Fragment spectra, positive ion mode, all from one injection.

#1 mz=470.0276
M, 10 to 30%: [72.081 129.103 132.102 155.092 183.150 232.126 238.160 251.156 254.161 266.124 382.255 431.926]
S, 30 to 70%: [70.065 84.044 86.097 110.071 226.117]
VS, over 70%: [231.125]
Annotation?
Fragments with one fitting formula: 132.102 C6H14NO2+, 110.071 C5H8N3+, 86.097 C5H12N+, 84.044 C4H6NO+, 72.081 C4H10N+, 70.065 C4H8N+. Possible markers: 110.071 (histidine immonium), 86.097 (leucine or isoleucine immonium), 84.044 (glutamate or glutamine fragment). No confident formula. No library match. Retention 5.7 min.

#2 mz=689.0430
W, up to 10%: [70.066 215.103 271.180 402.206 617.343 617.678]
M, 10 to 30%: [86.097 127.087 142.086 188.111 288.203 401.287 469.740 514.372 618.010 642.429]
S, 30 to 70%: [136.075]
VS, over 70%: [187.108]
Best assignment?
Fragments with one fitting formula: 142.086 C7H12NO2+, 136.075 C8H10NO+, 127.087 C6H11N2O+, 86.097 C5H12N+. Possible markers: 136.075 (tyrosine immonium). No confident formula. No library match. Retention 5.4 min.

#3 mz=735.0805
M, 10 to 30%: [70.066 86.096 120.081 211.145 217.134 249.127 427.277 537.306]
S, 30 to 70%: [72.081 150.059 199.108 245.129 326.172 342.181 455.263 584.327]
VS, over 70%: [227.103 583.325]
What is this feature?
Fragments with one fitting formula: 120.081 C8H10N+, 86.096 C5H12N+, 72.081 C4H10N+, 70.066 C4H8N+. Possible markers: 120.081 (phenylalanine immonium), 86.096 (leucine or isoleucine immonium), 70.066 (proline immonium). No confident formula. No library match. Retention 5.3 min.

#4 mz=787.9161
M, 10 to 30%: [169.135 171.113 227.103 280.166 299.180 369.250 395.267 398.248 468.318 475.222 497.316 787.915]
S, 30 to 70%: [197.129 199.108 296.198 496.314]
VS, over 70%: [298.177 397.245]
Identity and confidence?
Fragments with one fitting formula: 171.113 C8H15N2O2+. No confident formula. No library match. Retention 5.0 min.

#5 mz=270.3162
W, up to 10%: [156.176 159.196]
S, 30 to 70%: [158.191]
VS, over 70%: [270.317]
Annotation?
Likely Dimethyldioctylammonium, CCCCCCCC[N+](C)(C)CCCCCCCC (C18H40N, [M]+). Likely class: Organonitrogen compounds. (p = 0.83). Retention 6.8 min.
Peaks:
  m/z 270.317 C18H40N+ precursor
  m/z 158.191 C10H24N+
Ranked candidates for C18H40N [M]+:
  0.83 Dimethyldioctylammonium, CCCCCCCC[N+](C)(C)CCCCCCCC
  0.17 something else

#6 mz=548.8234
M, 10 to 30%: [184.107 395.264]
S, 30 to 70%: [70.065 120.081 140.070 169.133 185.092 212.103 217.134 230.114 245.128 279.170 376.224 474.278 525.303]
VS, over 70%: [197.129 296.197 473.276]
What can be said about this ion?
Fragments with one fitting formula: 169.133 C9H17N2O+, 140.070 C7H10NO2+, 70.065 C4H8N+. Possible markers: 70.065 (proline immonium). No confident formula. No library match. Retention 4.9 min.

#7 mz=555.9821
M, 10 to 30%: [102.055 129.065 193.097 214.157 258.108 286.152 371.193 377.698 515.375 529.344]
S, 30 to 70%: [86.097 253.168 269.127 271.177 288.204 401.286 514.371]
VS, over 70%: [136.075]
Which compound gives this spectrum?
Fragments with one fitting formula: 136.075 C8H10NO+, 102.055 C4H8NO2+, 86.097 C5H12N+. Possible markers: 136.075 (tyrosine immonium), 86.097 (leucine or isoleucine immonium). No confident formula. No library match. Retention 5.2 min.

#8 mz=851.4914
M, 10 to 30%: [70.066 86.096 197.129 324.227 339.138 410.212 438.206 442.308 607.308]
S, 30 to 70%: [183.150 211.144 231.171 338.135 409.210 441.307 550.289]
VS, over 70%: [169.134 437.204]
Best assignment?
Fragments with one fitting formula: 169.134 C9H17N2O+, 86.096 C5H12N+. Possible markers: 86.096 (leucine or isoleucine immonium). No confident formula. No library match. Retention 5.2 min.

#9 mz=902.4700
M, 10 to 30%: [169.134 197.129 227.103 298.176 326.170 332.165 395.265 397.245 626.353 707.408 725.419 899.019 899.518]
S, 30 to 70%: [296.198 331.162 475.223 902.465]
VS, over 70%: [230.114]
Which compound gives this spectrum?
Fragments with one fitting formula: 169.134 C9H17N2O+. No confident formula. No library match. Retention 5.0 min.

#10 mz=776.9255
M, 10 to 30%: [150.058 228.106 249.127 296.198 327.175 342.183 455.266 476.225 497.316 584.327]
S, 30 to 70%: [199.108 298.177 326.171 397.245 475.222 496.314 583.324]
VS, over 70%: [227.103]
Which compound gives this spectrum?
No confident formula. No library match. Retention 5.0 min.

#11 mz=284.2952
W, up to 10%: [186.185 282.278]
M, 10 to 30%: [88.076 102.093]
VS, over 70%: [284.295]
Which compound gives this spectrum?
C18H38NO+; most likely C18H37NO as [M+H]+. No structure assigned. Retention 9.1 min.

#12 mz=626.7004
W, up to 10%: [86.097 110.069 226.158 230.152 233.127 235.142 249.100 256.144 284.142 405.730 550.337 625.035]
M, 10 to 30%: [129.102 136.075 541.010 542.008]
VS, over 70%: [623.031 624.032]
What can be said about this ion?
Fragments with one fitting formula: 136.075 C8H10NO+, 129.102 C6H13N2O+. Possible markers: 136.075 (tyrosine immonium). No confident formula. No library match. Retention 5.7 min.

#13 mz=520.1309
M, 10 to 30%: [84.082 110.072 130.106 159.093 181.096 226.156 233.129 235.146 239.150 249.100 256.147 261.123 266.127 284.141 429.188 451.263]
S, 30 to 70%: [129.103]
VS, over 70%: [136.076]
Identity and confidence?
Fragments with one fitting formula: 136.076 C8H10NO+, 110.072 C5H8N3+. Possible markers: 136.076 (tyrosine immonium), 110.072 (histidine immonium). No confident formula. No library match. Retention 5.9 min.

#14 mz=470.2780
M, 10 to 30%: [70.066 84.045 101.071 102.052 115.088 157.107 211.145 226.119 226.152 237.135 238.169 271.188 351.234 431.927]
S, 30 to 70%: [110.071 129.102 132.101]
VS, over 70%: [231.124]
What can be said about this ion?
Fragments with one fitting formula: 132.101 C6H14NO2+, 129.102 C6H13N2O+, 110.071 C5H8N3+, 101.071 C4H9N2O+, 70.066 C4H8N+. Possible markers: 110.071 (histidine immonium), 70.066 (proline immonium). No confident formula. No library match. Retention 5.6 min.

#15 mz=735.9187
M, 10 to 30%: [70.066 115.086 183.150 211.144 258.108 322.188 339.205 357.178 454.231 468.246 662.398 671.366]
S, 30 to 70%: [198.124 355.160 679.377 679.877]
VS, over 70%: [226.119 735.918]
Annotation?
Fragments with one fitting formula: 115.086 C5H11N2O+. No confident formula. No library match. Retention 5.1 min.

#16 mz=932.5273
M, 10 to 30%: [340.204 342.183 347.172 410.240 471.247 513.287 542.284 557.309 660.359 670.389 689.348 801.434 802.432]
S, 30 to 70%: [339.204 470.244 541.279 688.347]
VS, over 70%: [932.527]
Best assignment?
No confident formula. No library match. Retention 5.1 min.

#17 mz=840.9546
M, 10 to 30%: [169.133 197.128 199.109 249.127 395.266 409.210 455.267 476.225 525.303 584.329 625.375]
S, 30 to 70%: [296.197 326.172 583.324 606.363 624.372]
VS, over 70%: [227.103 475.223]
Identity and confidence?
Fragments with one fitting formula: 169.133 C9H17N2O+. No confident formula. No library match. Retention 5.0 min.

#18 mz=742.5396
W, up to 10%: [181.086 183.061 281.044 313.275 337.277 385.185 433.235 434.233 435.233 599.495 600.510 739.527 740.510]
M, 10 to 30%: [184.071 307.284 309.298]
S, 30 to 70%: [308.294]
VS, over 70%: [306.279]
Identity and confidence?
Ion formula probably C41H77NO8P+. Likely class: Glycerophospholipids. (p = 0.68). Retention 10.8 min.
Peaks:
  m/z 433.235 C21H38O7P+
  m/z 308.294 C20H38NO+
  m/z 306.279 C20H36NO+
Ranked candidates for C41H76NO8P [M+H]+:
  0.30 LNAPE 18:1/N-18:2, CCCCCC=CCC=CCCCCCCCC(=O)NCCOP(=O)(O)OCC(O)COC(=O)CCCCCCCC=CCCCCCCCC
  0.70 something else

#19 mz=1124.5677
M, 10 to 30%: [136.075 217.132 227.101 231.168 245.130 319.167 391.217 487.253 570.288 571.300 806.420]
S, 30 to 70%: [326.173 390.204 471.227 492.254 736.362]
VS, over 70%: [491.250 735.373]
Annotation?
Fragments with one fitting formula: 136.075 C8H10NO+. No confident formula. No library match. Retention 5.6 min.

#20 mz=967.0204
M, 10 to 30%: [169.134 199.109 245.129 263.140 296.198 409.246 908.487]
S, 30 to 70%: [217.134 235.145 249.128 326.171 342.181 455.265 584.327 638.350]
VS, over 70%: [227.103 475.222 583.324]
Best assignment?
Fragments with one fitting formula: 169.134 C9H17N2O+. No confident formula. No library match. Retention 5.3 min.

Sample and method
Source given for the study: food metagenome
Acquired on: maXis
Preparation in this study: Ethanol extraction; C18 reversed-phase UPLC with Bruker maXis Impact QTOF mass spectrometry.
Material: food
Method: C18 RP-UPLC, Bruker maXis Impact QTOF
Extract: ethanol
Project: ONR - Human Diet - QTOF
Repository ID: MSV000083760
